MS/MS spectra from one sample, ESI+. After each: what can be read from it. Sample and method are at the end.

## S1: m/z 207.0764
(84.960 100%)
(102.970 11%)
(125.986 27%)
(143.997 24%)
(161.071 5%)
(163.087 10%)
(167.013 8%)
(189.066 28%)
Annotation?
Probably not a sample metabolite as such: calcium adduct ion, CaC4H15N4O3+. Estimated probability 0.72. RT 2.7 min.

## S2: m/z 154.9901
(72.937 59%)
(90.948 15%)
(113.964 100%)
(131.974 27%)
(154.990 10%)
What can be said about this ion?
Reads as inorganic or metal-containing ion. Estimated probability 0.80. RT 2.7 min.

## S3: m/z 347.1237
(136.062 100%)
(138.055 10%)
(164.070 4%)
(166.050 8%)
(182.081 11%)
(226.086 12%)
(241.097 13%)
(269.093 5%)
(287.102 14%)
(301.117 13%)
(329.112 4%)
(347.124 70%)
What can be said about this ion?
Best ion formula, uncertain: C17H19N2O6+. RT 2.7 min.

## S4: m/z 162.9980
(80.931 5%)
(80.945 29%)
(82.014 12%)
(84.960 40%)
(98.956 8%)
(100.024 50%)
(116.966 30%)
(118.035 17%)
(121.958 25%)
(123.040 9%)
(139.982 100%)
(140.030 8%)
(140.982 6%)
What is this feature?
Reads as inorganic or metal-containing ion. Estimated probability 0.80. RT 2.7 min.

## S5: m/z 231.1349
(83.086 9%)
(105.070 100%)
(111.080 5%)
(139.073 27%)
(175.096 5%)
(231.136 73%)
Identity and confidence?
Tentatively 2-N-[(2-methylphenyl)methyl]-1,3,5-triazine-2,4,6-triamine, Cc1ccccc1CNc1nc(N)nc(N)n1 (C11H14N6, [M+H]+). Estimated probability 0.50. RT 2.7 min.
Fragment ions: 231.136 = C11H15N6+ (precursor); 83.086 = C6H11+ (C5H4N6 lost)
Structure candidates for C11H14N6 [M+H]+, most likely first: 2-N-[(2-methylphenyl)methyl]-1,3,5-triazine-2,4,6-triamine, Cc1ccccc1CNc1nc(N)nc(N)n1 (0.50); 2-N-[(4-methylphenyl)methyl]-1,3,5-triazine-2,4,6-triamine, Cc1ccc(CNc2nc(N)nc(N)n2)cc1 (0.04); none of these (0.46)

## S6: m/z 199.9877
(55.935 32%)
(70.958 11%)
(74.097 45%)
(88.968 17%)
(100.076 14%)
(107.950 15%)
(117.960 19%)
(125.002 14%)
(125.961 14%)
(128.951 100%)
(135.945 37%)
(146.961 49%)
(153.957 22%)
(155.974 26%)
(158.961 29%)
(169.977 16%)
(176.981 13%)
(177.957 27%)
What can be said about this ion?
Reads as inorganic or metal-containing ion. Estimated probability 0.80. RT 2.7 min.

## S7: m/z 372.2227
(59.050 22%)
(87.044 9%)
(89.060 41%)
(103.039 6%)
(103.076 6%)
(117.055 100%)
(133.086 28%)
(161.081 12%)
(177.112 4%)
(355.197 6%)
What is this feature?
Likely COC(=O)COCCOCCOCCOCCOCCOCCO (C15H30O9, [M+NH4]+). Class: Carboxylic acids and derivatives. Estimated probability 0.73. RT 2.7 min.
Fragment ions: 355.197 = C15H31O9+ (NH3 lost); 177.112 = C8H17O4+ from *CCOCCOCCOCCO; 161.081 = C7H13O4+; 133.086 = C6H13O3+ from *CCOCCOCCO; 117.055 = C5H9O3+; 103.076 = C5H11O2+; 103.039 = C4H7O3+; 89.060 = C4H9O2+ from *CCOCCO; 87.044 = C4H7O2+; 59.050 = C3H7O+
Structure candidates for C15H30O9 [M+NH4]+, most likely first: COC(=O)COCCOCCOCCOCCOCCOCCO (0.73); O=C(O)CCOCCOCCOCCOCCOCCOCCO (0.05); none of these (0.22)

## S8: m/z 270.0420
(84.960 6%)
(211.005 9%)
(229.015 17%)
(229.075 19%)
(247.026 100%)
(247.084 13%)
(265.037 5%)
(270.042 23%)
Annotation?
Reads as metal adduct ion. Estimated probability 0.51. RT 2.7 min.

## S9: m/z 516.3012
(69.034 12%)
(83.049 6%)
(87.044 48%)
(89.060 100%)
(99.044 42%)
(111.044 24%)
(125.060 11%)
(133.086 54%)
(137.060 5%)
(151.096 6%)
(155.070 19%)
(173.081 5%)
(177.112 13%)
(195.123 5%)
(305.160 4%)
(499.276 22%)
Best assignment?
Best ion formula, uncertain: C22H46NO12+. Estimated probability 0.69. RT 2.7 min.
Fragment ions: 499.276 = C22H43O12+ (NH3 lost); 195.123 = C8H19O5+; 177.112 = C8H17O4+; 173.081 = C8H13O4+; 155.070 = C8H11O3+; 151.096 = C6H15O4+; 137.060 = C8H9O2+; 133.086 = C6H13O3+; 125.060 = C7H9O2+; 111.044 = C6H7O2+; 99.044 = C5H7O2+; 89.060 = C4H9O2+; 87.044 = C4H7O2+; 83.049 = C5H7O+; 69.034 = C4H5O+
Structure candidates for C22H42O12 [M+NH4]+, most likely first: OCCOCCOCCOCCOC1COC2C(OCCOCCOCCOCCO)COC12 (0.28); O=C(CCCCC(=O)OCCOCCOCCOCCO)OCCOCCOCCOCCO (0.06); OCCOCCOCCOCCOCCOC1COC2C(OCCOCCOCCO)COC12 (in silico) (0.03); none of these (0.63)

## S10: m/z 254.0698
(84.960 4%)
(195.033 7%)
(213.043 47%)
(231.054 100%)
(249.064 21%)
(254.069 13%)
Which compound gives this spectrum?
Reads as metal adduct ion. Estimated probability 0.73. RT 2.7 min.

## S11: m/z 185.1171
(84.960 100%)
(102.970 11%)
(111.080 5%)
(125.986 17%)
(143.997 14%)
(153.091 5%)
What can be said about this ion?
Best ion formula, uncertain: C10H17O3+. This scan alone may not settle the call. Some main peaks are unassigned, so the spectrum may be mixed. RT 2.7 min.

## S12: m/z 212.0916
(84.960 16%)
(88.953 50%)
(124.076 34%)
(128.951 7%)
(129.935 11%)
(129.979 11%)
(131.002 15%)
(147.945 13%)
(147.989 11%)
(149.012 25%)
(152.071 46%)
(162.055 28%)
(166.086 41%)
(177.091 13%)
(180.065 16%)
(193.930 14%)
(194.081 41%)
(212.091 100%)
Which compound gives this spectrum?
The ion is C10H14NO4+. Estimated probability 0.92. RT 2.8 min.
Fragment ions: 212.091 = C10H14NO4+ (precursor); 194.081 = C10H12NO3+ (H2O lost); 180.065 = C9H10NO3+ (CH4O lost); 166.086 = C9H12NO2+ (CH2O2 lost); 162.055 = C9H8NO2+ (CH6O2 lost); 152.071 = C8H10NO2+ (C2H4O2 lost); 124.076 = C7H10NO+ (C3H4O3 lost)

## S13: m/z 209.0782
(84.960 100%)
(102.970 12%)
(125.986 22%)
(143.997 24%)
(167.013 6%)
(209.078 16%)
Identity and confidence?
The ion is C9H14NaO4+. Another ion of the same compound would help confirm this. Some main peaks are unassigned, so the spectrum may be mixed. RT 2.8 min.

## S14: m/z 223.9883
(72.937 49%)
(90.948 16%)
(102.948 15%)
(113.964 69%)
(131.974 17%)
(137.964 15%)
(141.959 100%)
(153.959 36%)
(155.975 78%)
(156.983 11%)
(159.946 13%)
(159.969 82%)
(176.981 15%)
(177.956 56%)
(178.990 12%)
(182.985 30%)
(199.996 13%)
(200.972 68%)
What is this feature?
Reads as inorganic or metal-containing ion. Estimated probability 0.80. RT 2.8 min.

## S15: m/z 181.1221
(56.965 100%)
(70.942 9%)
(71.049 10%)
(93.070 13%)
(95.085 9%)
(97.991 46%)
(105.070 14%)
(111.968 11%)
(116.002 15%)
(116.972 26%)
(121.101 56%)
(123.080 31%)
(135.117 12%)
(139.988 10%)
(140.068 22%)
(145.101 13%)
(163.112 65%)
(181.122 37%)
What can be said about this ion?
Tentatively Dihydroactinidiolide, CC1(C)CCCC2(C)OC(=O)C=C12 (C11H16O2, [M+H]+). RT 2.8 min.

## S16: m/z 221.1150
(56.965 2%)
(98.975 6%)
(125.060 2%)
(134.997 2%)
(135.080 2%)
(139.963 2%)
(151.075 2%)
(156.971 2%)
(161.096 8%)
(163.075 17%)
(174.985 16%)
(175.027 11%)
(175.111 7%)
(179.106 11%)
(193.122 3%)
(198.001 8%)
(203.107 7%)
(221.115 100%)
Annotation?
Low-mass fragments fit 135.080 C9H11O+, 125.060 C7H9O2+. RT 2.8 min.

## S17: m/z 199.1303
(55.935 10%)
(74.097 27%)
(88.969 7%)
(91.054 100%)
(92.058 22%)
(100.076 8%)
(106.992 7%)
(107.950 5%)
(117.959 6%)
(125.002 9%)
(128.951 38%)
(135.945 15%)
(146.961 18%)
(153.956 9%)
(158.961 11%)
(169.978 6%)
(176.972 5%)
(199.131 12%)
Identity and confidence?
Best ion formula, uncertain: C14H16N+. What was isolated is the M+1 isotope of that ion. RT 2.8 min.

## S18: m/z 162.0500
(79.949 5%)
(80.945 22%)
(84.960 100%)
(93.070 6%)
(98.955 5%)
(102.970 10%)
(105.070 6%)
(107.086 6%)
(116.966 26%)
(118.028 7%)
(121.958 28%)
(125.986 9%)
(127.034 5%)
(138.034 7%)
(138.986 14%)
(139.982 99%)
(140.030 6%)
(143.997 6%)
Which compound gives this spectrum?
Unassigned. RT 2.8 min.

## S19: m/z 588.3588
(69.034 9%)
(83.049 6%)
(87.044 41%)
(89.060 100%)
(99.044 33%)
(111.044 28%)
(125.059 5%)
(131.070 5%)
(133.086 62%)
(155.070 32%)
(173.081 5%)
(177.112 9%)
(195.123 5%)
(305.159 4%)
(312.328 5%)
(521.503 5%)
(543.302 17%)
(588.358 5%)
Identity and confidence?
C26H54NO13+; most likely C26H50O13 as [M+NH4]+. No structure assigned. Estimated probability 0.85. RT 2.8 min.
Fragment ions: 588.358 = C26H54NO13+ (precursor); 543.302 = C24H47O13+ (C2H7N lost); 305.159 = C14H25O7+; 195.123 = C8H19O5+; 177.112 = C8H17O4+; 173.081 = C8H13O4+; 155.070 = C8H11O3+; 133.086 = C6H13O3+; 131.070 = C6H11O3+; 125.059 = C7H9O2+; 111.044 = C6H7O2+; 99.044 = C5H7O2+; 89.060 = C4H9O2+; 87.044 = C4H7O2+; 83.049 = C5H7O+; 69.034 = C4H5O+

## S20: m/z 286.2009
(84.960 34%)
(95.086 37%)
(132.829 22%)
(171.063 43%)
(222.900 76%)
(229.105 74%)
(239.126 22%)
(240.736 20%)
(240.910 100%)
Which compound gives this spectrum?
Best ion formula, uncertain: C15H28NO4+. Another ion of the same compound would help confirm this. Some main peaks are unassigned, so the spectrum may be mixed. RT 2.9 min.

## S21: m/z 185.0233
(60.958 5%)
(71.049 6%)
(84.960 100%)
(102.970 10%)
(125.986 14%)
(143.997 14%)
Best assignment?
Probably not a sample metabolite as such: calcium adduct ion, CaC6H8N3Na+. Estimated probability 0.73. RT 2.9 min.

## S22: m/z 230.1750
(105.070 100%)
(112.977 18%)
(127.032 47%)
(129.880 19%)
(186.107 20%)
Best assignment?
The ion is C12H24NO3+. RT 2.9 min.

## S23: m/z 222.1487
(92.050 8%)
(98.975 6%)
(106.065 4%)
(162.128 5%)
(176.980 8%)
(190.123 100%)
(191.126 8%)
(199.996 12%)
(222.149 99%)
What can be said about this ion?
Best ion formula, uncertain: C13H20NO2+. This scan alone may not settle the call. Estimated probability 0.82. RT 2.9 min.
Fragment ions: 222.149 = C13H20NO2+ (precursor); 190.123 = C12H16NO+ (CH4O lost); 162.128 = C11H16N+ (C2H4O2 lost); 106.065 = C7H8N+ (C6H12O2 lost); 92.050 = C6H6N+ (C7H14O2 lost)

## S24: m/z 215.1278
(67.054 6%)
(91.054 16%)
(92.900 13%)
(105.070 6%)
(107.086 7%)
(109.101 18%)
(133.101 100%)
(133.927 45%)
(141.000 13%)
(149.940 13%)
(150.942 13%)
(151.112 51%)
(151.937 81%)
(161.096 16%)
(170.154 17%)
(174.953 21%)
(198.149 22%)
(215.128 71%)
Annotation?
Tentatively the lipid FA 11:2;O2 (C11H18O4, [M+H]+). RT 2.9 min.

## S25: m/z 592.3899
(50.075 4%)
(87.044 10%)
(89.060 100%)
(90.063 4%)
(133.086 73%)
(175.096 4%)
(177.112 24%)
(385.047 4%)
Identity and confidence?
C26H58NO13+; most likely C26H54O13 as [M+NH4]+. No structure assigned. Estimated probability 0.76. RT 3.0 min.
Fragment ions: 177.112 = C8H17O4+; 175.096 = C8H15O4+; 133.086 = C6H13O3+; 89.060 = C4H9O2+; 87.044 = C4H7O2+
Structure candidates for C26H54O13 [M+NH4]+, most likely first: CCOCCOCCOCCOCCOCCOCCOCCOCCOCCOCCOCCOCCO (0.43); OCCOCCOCCOCCOCCOCCCCOCCOCCOCCOCCOCCOCCO (0.05); none of these (0.52)

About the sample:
Sample origin: Mus musculus
Instrument: Q Exactive
Sample: treatment: sleep deprivation; strain: C57BL/6N; method: C18 reverse phase, positive mode, Q Exactive; extract: methanol-water (4:1); material: serum
Project: ONR Primary - plasma
Keywords: sleep, GNPS, plasma, metabolomics
